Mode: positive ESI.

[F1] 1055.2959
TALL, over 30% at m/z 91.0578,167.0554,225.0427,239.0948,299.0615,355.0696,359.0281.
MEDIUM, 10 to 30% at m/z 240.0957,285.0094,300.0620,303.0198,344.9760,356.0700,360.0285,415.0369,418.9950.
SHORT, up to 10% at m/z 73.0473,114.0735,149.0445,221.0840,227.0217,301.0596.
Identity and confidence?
Reads as siloxane background ion. RT = 610 s

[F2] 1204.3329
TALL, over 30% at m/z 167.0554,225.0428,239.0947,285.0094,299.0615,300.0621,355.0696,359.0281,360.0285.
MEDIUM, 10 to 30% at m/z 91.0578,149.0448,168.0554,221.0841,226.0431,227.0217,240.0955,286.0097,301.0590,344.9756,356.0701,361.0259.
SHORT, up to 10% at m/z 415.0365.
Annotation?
Reads as siloxane background ion. RT = 605 s

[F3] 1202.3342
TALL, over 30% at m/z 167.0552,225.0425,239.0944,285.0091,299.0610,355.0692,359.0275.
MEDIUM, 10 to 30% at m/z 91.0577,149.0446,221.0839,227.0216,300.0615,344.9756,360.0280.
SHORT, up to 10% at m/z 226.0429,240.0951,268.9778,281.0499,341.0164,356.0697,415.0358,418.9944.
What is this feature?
Reads as siloxane background ion. RT = 605 s

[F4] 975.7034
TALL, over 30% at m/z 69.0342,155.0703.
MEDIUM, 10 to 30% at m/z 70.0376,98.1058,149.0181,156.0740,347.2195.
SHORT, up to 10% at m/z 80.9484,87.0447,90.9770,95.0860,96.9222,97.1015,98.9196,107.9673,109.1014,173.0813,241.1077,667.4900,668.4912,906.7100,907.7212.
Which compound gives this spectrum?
By mass alone: 87.0447 C4H7O2+, 69.0342 C4H5O+. No formula scored well. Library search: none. RT = 611 s

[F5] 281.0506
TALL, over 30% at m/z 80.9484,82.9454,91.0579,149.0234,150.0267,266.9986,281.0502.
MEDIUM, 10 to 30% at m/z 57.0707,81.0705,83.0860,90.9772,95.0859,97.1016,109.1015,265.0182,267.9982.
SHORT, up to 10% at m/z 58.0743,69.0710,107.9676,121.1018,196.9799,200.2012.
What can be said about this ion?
By mass alone: 57.0707 C4H9+. No formula scored well. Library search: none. RT = 610 s

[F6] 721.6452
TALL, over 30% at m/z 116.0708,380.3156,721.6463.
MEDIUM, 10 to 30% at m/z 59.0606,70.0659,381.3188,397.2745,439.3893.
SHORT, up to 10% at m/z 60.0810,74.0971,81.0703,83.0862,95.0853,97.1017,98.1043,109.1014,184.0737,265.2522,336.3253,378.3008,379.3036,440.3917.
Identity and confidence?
Formula candidates: C44H85N2O5+ (score 0.68, explains 78%). Assuming C44H85N2O5+: assigned ions: 439.3893 C26H51N2O3+, 380.3156 C23H42NO3+, 378.3008 C23H40NO3+, 265.2522 C18H33O+, 116.0708 C5H10NO2+, 83.0862 C6H11+, 74.0971 C4H12N+, 70.0659 C4H8N+, 60.0810 C3H10N+, 59.0606 C2H7N2+. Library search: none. RT = 604 s

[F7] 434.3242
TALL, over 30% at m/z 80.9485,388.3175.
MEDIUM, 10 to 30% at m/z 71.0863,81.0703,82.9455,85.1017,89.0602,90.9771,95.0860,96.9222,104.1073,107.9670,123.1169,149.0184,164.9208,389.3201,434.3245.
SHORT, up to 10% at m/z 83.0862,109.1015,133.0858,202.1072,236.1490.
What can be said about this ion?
Ion formula probably C26H44NO4+. This spectrum alone may not be enough to confirm it. RT = 600 s

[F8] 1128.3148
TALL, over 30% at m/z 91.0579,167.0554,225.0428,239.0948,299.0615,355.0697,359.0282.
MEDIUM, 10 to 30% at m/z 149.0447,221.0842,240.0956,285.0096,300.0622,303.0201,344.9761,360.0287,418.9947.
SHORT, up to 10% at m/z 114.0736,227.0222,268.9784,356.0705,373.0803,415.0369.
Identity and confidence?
Reads as siloxane background ion. RT = 612 s

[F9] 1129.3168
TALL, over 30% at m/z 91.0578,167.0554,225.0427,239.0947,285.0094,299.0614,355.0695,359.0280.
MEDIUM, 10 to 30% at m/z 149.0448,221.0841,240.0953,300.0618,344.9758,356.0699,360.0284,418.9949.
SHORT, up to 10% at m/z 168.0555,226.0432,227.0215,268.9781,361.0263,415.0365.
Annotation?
Reads as siloxane background ion. RT = 601 s

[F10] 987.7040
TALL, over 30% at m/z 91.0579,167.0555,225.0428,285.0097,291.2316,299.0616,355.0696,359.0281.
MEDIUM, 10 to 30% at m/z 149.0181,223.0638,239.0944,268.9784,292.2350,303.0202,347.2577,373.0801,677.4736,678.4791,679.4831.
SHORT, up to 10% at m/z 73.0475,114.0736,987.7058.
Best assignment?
Reads as siloxane background ion. RT = 604 s

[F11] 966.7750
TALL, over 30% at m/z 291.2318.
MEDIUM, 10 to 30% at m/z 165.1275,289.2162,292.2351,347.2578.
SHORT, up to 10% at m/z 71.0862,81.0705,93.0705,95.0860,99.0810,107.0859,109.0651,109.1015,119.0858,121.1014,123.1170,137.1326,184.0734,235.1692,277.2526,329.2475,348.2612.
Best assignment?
By mass alone: 95.0860 C7H11+, 81.0705 C6H9+. No formula scored well. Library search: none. RT = 604 s

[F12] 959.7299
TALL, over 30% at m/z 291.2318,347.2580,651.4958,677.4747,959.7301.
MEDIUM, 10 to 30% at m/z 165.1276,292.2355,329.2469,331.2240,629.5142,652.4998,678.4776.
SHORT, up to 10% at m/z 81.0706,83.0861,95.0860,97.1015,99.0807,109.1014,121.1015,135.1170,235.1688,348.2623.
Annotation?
Ion formula probably C59H100NaO8+. RT = 611 s.
Peaks:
- 959.7301 C59H100NaO8+ precursor
- 677.4747 C41H66NaO6+
- 651.4958 C40H68NaO5+
- 331.2240 C19H32NaO3+
- 291.2318 C19H31O2+
- 235.1688 C15H23O2+
- 165.1276 C11H17O+
- 121.1015 C9H13+
- 109.1014 C8H13+
- 99.0807 C6H11O+
- 97.1015 C7H13+
- 95.0860 C7H11+
- 83.0861 C6H11+
- 81.0706 C6H9+

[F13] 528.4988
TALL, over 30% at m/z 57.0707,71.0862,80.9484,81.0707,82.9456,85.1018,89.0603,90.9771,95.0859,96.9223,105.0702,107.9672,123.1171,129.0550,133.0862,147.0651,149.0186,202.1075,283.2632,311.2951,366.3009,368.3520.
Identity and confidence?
Ion formula probably C32H66NO4+. This ion alone may not settle the call. RT = 613 s.
Peaks:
- 368.3520 C23H46NO2+
- 311.2951 C20H39O2+
- 283.2632 C18H35O2+
- 147.0651 C6H11O4+
- 129.0550 C6H9O3+
- 105.0702 C8H9+
- 95.0859 C7H11+
- 85.1018 C6H13+
- 81.0707 C6H9+
- 71.0862 C5H11+
- 57.0707 C4H9+

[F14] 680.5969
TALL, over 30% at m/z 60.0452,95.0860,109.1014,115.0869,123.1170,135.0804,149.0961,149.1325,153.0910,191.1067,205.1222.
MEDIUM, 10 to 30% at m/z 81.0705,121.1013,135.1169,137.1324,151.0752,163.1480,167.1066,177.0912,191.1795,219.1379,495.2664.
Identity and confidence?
By mass alone: 163.1480 C12H19+, 149.1325 C11H17+, 137.1324 C10H17+, 135.1169 C10H15+, 121.1013 C9H13+, 115.0869 C5H11N2O+, 109.1014 C8H13+, 95.0860 C7H11+, 81.0705 C6H9+, 60.0452 C2H6NO+. No formula scored well. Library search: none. RT = 611 s

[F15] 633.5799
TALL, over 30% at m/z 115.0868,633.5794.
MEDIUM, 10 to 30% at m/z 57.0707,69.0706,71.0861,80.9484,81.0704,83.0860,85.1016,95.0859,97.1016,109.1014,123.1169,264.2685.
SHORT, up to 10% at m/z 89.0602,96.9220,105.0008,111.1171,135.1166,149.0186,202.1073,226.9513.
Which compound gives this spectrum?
By mass alone: 135.1166 C10H15+, 115.0868 C5H11N2O+, 111.1171 C8H15+, 109.1014 C8H13+, 97.1016 C7H13+, 95.0859 C7H11+, 89.0602 C4H9O2+, 85.1016 C6H13+, 83.0860 C6H11+, 81.0704 C6H9+, 71.0861 C5H11+, 69.0706 C5H9+, 57.0707 C4H9+. No formula scored well. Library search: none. RT = 602 s

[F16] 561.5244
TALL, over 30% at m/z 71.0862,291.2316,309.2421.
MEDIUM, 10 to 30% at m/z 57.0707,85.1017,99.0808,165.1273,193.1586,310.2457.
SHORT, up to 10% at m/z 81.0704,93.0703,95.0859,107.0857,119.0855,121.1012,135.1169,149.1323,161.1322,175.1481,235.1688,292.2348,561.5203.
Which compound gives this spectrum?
Formula candidates: C37H69O3+ (score 0.87, explains 91%). Assuming C37H69O3+: fragment formulas: 309.2421 C19H33O3+, 291.2316 C19H31O2+, 235.1688 C15H23O2+, 193.1586 C13H21O+, 175.1481 C13H19+, 165.1273 C11H17O+, 161.1322 C12H17+, 149.1323 C11H17+, 135.1169 C10H15+, 121.1012 C9H13+, 119.0855 C9H11+, 107.0857 C8H11+, 99.0808 C6H11O+, 95.0859 C7H11+, 93.0703 C7H9+, 85.1017 C6H13+, 81.0704 C6H9+, 71.0862 C5H11+, 57.0707 C4H9+. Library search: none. RT = 603 s

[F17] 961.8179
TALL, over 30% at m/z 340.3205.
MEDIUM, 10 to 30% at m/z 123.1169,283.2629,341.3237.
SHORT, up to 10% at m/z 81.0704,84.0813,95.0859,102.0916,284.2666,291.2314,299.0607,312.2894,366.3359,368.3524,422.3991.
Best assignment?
By mass alone: 102.0916 C5H12NO+. No formula scored well. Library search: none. RT = 603 s

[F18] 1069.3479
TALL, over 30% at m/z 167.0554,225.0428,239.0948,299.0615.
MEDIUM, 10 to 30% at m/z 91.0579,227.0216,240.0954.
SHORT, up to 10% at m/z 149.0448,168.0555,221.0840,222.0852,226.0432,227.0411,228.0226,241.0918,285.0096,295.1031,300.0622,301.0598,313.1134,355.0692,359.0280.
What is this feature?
Reads as siloxane background ion. RT = 605 s

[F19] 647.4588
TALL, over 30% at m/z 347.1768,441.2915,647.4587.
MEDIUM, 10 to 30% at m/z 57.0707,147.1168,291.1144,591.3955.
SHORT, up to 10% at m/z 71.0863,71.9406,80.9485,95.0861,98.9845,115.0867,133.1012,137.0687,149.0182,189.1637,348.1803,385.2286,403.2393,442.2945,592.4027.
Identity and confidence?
Tentatively Irgafos 168, CC(C)(C)c1ccc(OP(Oc2ccc(C(C)(C)C)cc2C(C)(C)C)Oc2ccc(C(C)(C)C)cc2C(C)(C)C)c(C(C)(C)C)c1 (C42H63O3P, [M+H]+). RT = 613 s.
Ranked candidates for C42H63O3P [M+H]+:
- Irgafos 168, CC(C)(C)c1ccc(OP(Oc2ccc(C(C)(C)C)cc2C(C)(C)C)Oc2ccc(C(C)(C)C)cc2C(C)(C)C)c(C(C)(C)C)c1, p=0.58
- tris(3,5-ditert-butylphenyl) phosphite, CC(C)(C)c1cc(OP(Oc2cc(C(C)(C)C)cc(C(C)(C)C)c2)Oc2cc(C(C)(C)C)cc(C(C)(C)C)c2)cc(C(C)(C)C)c1, p=0.07
- not listed, p=0.35
Peaks:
- 647.4587 C42H64O3P+ precursor
- 591.3955 C38H56O3P+
- 403.2393 C24H36O3P+
- 347.1768 C20H28O3P+
- 291.1144 C16H20O3P+
- 189.1637 C14H21+
- 147.1168 C11H15+
- 133.1012 C10H13+
- 95.0861 C7H11+
- 71.0863 C5H11+
- 57.0707 C4H9+

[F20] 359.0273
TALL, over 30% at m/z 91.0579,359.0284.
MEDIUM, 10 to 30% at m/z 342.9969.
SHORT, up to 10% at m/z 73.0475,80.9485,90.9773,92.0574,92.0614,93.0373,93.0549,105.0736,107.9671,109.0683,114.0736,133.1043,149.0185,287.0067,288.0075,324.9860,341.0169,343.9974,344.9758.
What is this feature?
Formula candidates: C10H15O12S+ (score 0.16, explains 54%). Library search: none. RT = 609 s

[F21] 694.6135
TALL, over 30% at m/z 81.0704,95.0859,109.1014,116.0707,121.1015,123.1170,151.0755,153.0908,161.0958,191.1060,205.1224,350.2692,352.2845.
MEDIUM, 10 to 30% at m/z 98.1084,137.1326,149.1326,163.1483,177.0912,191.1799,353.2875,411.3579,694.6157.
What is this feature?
Formula candidates: C46H80NO3+ (score 0.67, explains 86%). Assuming C46H80NO3+: fragments: 352.2845 C21H38NO3+, 350.2692 C21H36NO3+, 205.1224 C13H17O2+, 191.1799 C14H23+, 177.0912 C11H13O2+, 163.1483 C12H19+, 161.0958 C11H13O+, 153.0908 C9H13O2+, 151.0755 C9H11O2+, 149.1326 C11H17+, 137.1326 C10H17+, 121.1015 C9H13+, 109.1014 C8H13+, 95.0859 C7H11+, 81.0704 C6H9+. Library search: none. RT = 601 s

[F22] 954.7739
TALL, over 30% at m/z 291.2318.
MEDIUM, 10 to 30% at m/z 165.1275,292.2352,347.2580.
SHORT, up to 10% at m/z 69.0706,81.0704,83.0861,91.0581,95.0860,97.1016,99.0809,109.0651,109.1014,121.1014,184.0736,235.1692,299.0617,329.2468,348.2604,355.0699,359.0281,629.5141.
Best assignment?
Ion formula probably C59H104NO8+. RT = 608 s.
Peaks:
- 347.2580 C22H35O3+
- 291.2318 C19H31O2+
- 235.1692 C15H23O2+
- 165.1275 C11H17O+
- 95.0860 C7H11+

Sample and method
Species: Mus musculus
Acquired on: Q Exactive Plus
Material: cells
Treatment: acetamiprid
Strain: Neuro-2a
Data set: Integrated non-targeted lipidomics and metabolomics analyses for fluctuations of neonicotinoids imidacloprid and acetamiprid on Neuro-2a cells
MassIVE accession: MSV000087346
